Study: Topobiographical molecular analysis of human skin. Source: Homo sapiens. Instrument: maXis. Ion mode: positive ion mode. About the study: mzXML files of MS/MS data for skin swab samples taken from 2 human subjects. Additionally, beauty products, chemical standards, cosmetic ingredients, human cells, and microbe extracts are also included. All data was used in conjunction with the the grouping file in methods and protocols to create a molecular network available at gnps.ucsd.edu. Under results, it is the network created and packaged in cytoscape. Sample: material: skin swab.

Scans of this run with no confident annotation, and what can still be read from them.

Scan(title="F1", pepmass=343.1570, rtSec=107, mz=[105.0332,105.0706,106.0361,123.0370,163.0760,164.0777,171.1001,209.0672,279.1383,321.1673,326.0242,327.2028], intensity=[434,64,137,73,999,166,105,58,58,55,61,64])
Likely Di(propylene glycol) dibenzoate, CC(COCC(C)OC(=O)c1ccccc1)OC(=O)c1ccccc1 or a close isomer (C20H22O5, [M+H]+). Class: Benzene and substituted derivatives. (p = 0.82).
Chance of each structure for C20H22O5 [M+H]+: Di(propylene glycol) dibenzoate, CC(COCC(C)OC(=O)c1ccccc1)OC(=O)c1ccccc1: 30% | 2-(2-benzoyloxypropoxy)propyl benzoate, CC(COC(=O)c1ccccc1)OCC(C)OC(=O)c1ccccc1: 11% | 3-(3-benzoyloxypropoxy)propyl benzoate, O=C(OCCCOCCCOC(=O)c1ccccc1)c1ccccc1: 10% | 2-(1-benzoyloxypropan-2-yloxy)propyl benzoate, CC(COC(=O)c1ccccc1)OC(C)COC(=O)c1ccccc1: 9% | other: 40%

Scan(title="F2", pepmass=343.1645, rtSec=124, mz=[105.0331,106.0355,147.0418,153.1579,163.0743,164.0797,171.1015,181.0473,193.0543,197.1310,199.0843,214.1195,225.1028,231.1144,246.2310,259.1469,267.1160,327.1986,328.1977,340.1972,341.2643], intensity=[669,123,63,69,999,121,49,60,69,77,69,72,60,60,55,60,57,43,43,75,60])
Tentative composition C19H23N2O4+. A better scan would help confirm this. (p = 0.72)

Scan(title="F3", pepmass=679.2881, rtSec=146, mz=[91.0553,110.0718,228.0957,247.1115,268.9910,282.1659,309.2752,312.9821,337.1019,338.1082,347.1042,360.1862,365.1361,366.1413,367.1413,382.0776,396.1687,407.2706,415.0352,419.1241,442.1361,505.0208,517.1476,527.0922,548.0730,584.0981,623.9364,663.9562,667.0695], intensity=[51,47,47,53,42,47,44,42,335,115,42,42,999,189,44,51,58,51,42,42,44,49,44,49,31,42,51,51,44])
Tentative composition C32H48NaO14+. This ion alone may not settle the call. (p = 0.53)

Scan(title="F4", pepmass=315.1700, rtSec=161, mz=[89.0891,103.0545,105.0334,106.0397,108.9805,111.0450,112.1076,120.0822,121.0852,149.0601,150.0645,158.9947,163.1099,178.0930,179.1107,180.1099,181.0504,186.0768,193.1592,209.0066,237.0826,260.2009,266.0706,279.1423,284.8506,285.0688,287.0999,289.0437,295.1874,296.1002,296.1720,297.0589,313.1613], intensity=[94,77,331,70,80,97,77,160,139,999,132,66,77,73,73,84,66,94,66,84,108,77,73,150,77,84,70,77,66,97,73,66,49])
Tentative composition C18H23N2O3+. (p = 0.60)

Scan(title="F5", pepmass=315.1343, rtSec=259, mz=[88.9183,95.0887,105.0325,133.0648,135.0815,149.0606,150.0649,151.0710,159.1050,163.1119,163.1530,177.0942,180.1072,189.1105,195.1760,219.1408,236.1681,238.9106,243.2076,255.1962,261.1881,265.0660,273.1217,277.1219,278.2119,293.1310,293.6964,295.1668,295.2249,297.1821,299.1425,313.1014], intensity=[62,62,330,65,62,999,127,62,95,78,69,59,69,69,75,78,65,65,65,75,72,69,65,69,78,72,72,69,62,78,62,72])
Tentative composition C17H19N2O4+. (p = 0.56)

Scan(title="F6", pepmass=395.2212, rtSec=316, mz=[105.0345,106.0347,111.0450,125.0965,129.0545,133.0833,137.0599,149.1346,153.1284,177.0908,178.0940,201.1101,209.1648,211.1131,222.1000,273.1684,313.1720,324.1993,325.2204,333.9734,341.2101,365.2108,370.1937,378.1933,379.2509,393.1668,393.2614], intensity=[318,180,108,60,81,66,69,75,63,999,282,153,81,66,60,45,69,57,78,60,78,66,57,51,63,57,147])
Tentative composition C25H31O4+. A better scan would help confirm this. (p = 0.74)

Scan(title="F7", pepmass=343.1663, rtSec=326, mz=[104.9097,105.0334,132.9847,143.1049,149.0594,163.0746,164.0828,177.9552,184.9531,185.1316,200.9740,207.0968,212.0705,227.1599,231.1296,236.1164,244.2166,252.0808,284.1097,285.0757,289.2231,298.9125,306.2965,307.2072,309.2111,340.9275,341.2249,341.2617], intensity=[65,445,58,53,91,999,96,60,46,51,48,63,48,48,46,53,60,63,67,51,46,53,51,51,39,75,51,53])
C19H23N2O4+; most likely C19H22N2O4 as [M+H]+. No structure assigned. (p = 0.72)

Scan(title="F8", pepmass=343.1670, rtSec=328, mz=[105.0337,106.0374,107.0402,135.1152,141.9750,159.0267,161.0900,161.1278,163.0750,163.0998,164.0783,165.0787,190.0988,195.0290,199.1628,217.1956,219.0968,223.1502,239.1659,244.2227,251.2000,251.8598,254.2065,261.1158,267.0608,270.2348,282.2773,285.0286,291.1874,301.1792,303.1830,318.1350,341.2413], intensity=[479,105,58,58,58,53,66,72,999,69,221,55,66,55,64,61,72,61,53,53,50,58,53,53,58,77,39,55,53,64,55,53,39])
Tentative composition C19H23N2O4+. (p = 0.60)

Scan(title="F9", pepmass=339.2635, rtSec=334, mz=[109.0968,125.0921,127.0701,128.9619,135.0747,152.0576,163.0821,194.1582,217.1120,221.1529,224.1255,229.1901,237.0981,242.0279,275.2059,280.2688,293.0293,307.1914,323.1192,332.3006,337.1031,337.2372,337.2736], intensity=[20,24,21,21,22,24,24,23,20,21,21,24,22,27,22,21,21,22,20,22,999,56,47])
Tentative composition C19H35N2O3+. This ion alone may not settle the call. Some main peaks are unassigned, so the spectrum may be mixed.

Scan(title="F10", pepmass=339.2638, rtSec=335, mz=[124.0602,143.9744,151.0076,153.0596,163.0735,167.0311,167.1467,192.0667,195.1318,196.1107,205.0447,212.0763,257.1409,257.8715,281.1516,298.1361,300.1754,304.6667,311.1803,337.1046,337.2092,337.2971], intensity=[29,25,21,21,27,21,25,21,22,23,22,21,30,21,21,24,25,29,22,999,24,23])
Tentative composition C19H35N2O3+. This ion alone may not settle the call. Some main peaks are unassigned, so the spectrum may be mixed.

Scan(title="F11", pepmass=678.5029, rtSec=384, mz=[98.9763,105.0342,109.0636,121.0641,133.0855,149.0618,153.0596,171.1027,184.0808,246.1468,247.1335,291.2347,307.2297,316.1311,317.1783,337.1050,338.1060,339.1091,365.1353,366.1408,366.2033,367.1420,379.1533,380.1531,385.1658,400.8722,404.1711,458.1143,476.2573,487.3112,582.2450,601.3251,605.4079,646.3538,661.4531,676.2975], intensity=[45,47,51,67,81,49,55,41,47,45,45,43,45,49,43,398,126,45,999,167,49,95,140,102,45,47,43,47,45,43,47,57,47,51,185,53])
Tentative composition C36H73NO8P+. A better scan would help confirm this.

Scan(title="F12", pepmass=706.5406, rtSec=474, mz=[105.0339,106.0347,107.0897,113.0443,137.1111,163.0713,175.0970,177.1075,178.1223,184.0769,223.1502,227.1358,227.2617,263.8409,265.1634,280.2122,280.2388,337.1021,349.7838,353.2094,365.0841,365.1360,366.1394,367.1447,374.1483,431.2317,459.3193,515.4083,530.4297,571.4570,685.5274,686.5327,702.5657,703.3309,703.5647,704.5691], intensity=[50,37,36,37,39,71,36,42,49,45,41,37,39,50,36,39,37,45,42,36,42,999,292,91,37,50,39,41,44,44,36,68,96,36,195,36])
Tentative composition C38H77NO8P+.

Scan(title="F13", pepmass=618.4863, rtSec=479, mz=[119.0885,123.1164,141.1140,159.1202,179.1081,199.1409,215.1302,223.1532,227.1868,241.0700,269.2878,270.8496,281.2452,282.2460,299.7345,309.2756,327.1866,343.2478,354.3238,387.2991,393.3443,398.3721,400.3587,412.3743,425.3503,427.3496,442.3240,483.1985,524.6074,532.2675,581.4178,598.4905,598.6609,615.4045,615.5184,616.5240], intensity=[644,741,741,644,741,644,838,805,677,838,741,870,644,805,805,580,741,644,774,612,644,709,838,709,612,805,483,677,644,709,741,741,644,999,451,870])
Tentative composition C36H69KNO4+. This ion alone may not settle the call.

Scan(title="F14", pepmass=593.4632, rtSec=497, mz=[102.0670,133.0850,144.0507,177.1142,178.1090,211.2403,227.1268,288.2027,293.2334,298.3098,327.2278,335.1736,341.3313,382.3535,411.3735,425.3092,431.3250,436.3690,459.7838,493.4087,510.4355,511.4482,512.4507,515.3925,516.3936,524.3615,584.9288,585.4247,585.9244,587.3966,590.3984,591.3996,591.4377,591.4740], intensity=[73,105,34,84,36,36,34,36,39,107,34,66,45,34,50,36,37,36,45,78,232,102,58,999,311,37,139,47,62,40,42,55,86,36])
Tentative composition C32H65O9+. This ion alone may not settle the call. (p = 0.59)

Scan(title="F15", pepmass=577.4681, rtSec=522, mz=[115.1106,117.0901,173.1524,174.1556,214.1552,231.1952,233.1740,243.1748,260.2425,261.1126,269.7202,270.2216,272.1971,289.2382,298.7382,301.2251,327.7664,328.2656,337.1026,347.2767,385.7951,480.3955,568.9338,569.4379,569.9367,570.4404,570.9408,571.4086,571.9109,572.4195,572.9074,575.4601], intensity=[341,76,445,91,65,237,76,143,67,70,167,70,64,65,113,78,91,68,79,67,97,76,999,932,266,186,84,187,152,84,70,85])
Tentative composition C32H65O8+.
